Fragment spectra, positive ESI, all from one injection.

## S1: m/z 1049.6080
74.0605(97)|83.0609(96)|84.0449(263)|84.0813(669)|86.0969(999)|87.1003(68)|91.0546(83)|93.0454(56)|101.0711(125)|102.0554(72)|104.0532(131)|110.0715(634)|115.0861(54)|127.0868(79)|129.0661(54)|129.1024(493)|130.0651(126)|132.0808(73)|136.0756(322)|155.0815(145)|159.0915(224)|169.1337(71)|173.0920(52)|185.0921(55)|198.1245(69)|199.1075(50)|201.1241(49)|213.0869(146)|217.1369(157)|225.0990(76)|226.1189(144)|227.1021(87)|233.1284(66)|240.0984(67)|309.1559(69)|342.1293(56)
Low-mass fragments fit 110.0715 C5H8N3+, 101.0711 C4H9N2O+, 91.0546 C7H7+, 86.0969 C5H12N+, 84.0813 C5H10N+, 84.0449 C4H6NO+, 83.0609 C4H7N2+, 74.0605 C3H8NO+. Formula: undetermined. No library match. Retention 2.1 min.

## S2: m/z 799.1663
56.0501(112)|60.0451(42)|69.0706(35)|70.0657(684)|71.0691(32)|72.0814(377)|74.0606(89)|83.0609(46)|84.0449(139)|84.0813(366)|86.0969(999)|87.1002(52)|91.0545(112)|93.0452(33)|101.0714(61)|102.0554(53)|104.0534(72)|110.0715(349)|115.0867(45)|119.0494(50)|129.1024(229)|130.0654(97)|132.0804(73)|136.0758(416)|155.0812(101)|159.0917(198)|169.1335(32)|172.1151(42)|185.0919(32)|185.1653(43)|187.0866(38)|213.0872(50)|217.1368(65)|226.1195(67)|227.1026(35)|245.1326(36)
Low-mass fragments fit 110.0715 C5H8N3+, 102.0554 C4H8NO2+, 101.0714 C4H9N2O+, 91.0545 C7H7+, 86.0969 C5H12N+, 84.0813 C5H10N+, 84.0449 C4H6NO+, 74.0606 C3H8NO+. Formula: undetermined. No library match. Retention 2.2 min.

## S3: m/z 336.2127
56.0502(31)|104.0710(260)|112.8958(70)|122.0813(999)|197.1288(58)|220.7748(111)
Low-mass fragments fit 122.0813 C4H12NO3+, 104.0710 C4H10NO2+. Tentative formulas, best first: C14H30N3O6+ 0.29. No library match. Retention 2.2 min.

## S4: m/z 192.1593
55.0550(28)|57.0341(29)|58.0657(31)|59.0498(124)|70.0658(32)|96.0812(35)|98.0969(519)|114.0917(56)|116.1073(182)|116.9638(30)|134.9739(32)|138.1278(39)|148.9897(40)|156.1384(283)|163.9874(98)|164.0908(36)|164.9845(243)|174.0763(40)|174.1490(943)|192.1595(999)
Losses from the precursor: H2O to 174.1490, 2 H2O to 156.1384. Fragments: 174.1490 C9H20NO2+, 156.1384 C9H18NO+, 116.1073 C6H14NO+, 98.0969 C6H12N+. [M+H]+ of C9H21NO3; probably Triisopropanolamine, CC(O)CN(CC(C)O)CC(C)O or a near isomer. Class: Organonitrogen compounds. Confidence 0.72. Retention 2.2 min.
Ranked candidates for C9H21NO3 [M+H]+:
- Triisopropanolamine, CC(O)CN(CC(C)O)CC(C)O (43%)
- not listed (57%)

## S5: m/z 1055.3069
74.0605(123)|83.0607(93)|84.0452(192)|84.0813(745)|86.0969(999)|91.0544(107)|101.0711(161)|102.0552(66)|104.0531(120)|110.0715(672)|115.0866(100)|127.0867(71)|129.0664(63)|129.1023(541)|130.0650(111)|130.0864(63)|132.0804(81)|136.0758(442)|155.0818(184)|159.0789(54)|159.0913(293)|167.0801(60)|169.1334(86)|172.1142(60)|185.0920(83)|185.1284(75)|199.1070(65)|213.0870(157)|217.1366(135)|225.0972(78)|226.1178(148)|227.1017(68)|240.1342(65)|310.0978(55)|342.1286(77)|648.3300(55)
Low-mass fragments fit 115.0866 C5H11N2O+, 110.0715 C5H8N3+, 101.0711 C4H9N2O+, 91.0544 C7H7+, 86.0969 C5H12N+, 84.0813 C5H10N+, 83.0607 C4H7N2+, 74.0605 C3H8NO+. Formula: undetermined. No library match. Retention 2.3 min.

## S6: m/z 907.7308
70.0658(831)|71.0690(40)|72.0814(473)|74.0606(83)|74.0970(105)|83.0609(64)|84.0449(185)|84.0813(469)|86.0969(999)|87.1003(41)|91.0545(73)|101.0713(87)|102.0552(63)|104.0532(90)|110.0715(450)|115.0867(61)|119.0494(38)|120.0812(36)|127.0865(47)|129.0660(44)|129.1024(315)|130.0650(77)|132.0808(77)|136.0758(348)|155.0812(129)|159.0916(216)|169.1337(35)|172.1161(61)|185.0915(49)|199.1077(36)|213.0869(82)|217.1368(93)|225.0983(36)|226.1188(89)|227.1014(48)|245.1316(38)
Low-mass fragments fit 110.0715 C5H8N3+, 101.0713 C4H9N2O+, 86.0969 C5H12N+, 84.0813 C5H10N+, 84.0449 C4H6NO+, 74.0970 C4H12N+, 74.0606 C3H8NO+, 72.0814 C4H10N+. Formula: undetermined. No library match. Retention 2.3 min.

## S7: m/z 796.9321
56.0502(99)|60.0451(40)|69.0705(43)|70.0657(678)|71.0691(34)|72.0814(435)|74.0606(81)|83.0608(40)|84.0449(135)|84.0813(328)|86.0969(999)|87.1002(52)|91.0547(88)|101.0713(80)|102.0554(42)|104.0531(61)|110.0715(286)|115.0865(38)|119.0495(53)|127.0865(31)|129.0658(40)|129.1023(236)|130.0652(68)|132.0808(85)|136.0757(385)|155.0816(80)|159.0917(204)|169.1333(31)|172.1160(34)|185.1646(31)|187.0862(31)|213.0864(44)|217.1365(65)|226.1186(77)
Low-mass fragments fit 110.0715 C5H8N3+, 101.0713 C4H9N2O+, 91.0547 C7H7+, 86.0969 C5H12N+, 84.0813 C5H10N+, 84.0449 C4H6NO+, 72.0814 C4H10N+. Formula: undetermined. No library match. Retention 2.3 min.

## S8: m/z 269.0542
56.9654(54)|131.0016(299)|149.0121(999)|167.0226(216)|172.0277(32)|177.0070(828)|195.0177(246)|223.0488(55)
Likely metal adduct ion. Confidence 0.77. Retention 2.3 min.

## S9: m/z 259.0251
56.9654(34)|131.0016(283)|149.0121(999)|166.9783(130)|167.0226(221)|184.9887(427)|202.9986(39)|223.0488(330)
Likely metal adduct ion. Confidence 0.63. Retention 2.4 min.

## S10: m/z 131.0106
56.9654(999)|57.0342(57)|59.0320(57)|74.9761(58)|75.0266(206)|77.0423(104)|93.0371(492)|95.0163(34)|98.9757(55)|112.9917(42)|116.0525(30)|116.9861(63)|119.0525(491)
Best ion formula, uncertain: C3H8KO3+. This ion alone may not settle the call. Some main peaks are unassigned, so the spectrum may be mixed. Retention 2.5 min.

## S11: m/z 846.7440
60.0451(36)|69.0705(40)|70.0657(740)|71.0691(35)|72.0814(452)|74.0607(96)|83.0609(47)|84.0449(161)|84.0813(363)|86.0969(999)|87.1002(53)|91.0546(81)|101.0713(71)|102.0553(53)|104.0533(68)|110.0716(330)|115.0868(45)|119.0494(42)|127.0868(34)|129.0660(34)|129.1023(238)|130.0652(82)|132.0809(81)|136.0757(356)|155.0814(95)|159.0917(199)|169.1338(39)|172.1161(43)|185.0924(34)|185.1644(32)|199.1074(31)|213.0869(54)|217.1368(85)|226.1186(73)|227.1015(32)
Low-mass fragments fit 110.0716 C5H8N3+, 102.0553 C4H8NO2+, 101.0713 C4H9N2O+, 91.0546 C7H7+, 86.0969 C5H12N+, 84.0813 C5H10N+, 84.0449 C4H6NO+. Formula: undetermined. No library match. Retention 2.5 min.

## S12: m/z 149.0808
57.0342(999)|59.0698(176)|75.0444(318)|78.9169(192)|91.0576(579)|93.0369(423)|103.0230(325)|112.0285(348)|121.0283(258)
Fragment formulas: 75.0444 C3H7O2+, 57.0342 C3H5O+. Ion formula C6H13O4+; adduct and structure open. Retention 2.5 min.

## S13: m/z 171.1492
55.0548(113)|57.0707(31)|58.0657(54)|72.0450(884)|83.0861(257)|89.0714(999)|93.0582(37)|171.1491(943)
Fragments: 89.0714 C3H9N2O+, 83.0861 C6H11+, 72.0450 C3H6NO+, 58.0657 C3H8N+, 55.0548 C4H7+. Likely formula C9H18N2O ([M+H]+, ion C9H19N2O+). Confidence 0.90. Retention 2.6 min.
Ranked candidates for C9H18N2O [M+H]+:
- 3-Cyclohexyl-1,1-dimethylurea, CN(C)C(=O)NC1CCCCC1 (28%)
- not listed (72%)

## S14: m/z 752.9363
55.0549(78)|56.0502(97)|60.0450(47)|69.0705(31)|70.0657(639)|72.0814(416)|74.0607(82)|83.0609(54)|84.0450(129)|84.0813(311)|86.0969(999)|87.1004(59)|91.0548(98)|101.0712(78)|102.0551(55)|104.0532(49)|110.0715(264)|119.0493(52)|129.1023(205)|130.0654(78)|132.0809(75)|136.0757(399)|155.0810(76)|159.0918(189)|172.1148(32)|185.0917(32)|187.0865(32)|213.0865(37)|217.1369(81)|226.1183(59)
Low-mass fragments fit 110.0715 C5H8N3+, 102.0551 C4H8NO2+, 101.0712 C4H9N2O+, 91.0548 C7H7+, 86.0969 C5H12N+, 84.0813 C5H10N+, 84.0450 C4H6NO+, 72.0814 C4H10N+. Formula: undetermined. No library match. Retention 2.6 min.

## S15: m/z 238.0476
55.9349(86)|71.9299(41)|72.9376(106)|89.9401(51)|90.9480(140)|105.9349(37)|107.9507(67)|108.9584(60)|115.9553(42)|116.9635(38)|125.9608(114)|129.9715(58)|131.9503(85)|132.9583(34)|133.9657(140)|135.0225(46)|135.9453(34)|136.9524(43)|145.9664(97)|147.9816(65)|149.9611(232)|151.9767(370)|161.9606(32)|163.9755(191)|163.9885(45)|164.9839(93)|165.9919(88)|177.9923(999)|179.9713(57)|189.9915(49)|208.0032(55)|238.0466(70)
Best ion formula, uncertain: C9H13KNO4+. This ion alone may not settle the call. Some main peaks are unassigned, so the spectrum may be mixed. Retention 2.6 min.

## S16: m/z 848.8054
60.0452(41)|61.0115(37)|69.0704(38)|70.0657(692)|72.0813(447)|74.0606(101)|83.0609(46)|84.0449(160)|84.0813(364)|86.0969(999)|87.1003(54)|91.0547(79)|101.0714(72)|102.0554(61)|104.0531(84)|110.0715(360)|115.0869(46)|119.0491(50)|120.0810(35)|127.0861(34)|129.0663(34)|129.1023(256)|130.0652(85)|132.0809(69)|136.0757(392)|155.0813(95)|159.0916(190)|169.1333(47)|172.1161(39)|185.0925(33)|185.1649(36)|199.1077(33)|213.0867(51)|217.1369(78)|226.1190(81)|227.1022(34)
Low-mass fragments fit 110.0715 C5H8N3+, 101.0714 C4H9N2O+, 91.0547 C7H7+, 86.0969 C5H12N+, 84.0813 C5H10N+, 84.0449 C4H6NO+, 72.0813 C4H10N+, 70.0657 C4H8N+. Formula: undetermined. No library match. Retention 2.6 min.

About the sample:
MS platform: Q Exactive HF
Preparation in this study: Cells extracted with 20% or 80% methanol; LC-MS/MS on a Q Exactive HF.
Sample: run type: pooled QC
Study: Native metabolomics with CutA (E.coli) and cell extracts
